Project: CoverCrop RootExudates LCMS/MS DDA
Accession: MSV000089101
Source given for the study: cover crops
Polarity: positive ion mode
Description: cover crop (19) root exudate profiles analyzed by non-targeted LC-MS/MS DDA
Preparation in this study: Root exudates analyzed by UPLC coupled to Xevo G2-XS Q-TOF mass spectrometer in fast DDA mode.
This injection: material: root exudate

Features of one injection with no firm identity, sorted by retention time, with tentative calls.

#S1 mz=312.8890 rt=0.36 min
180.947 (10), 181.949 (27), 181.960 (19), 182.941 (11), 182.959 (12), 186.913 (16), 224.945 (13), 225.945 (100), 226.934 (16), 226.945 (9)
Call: Likely inorganic or metal-containing ion. (p = 0.65)

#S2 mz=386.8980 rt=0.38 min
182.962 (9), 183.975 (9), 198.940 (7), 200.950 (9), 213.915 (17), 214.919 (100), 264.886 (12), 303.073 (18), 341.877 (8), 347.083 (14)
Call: Likely inorganic or metal-containing ion. (p = 0.65)

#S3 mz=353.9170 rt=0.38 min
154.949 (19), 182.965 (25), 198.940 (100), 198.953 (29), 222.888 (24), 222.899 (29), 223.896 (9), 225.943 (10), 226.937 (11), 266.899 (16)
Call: Likely inorganic or metal-containing ion. (p = 0.65)

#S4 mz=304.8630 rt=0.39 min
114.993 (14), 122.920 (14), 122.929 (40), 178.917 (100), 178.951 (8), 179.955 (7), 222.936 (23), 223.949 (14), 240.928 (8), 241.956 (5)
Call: Likely inorganic or metal-containing ion. (p = 0.65)

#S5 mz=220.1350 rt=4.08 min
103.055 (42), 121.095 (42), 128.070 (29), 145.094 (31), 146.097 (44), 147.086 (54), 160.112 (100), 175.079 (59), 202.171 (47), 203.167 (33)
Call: Tentative composition C13H18NO2+.

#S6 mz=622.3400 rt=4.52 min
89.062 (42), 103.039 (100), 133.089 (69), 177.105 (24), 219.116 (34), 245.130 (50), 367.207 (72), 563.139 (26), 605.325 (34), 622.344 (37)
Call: Tentative composition C29H52NO13+. A better scan would help confirm this.

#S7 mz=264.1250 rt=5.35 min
105.035 (14), 118.073 (9), 121.039 (15), 149.023 (100, C8H5O3+), 159.118 (11, C12H15+), 161.097 (12, C11H13O+), 165.026 (8), 174.107 (9), 203.073 (8), 207.067 (8, C11H11O4+)
Call: Tentative composition C14H18NO4+. (p = 0.54)

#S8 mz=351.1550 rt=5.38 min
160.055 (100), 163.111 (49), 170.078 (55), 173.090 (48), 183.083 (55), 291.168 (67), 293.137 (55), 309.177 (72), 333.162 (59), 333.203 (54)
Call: Tentative composition C17H23N2O6+. This spectrum alone may not be enough to confirm it.
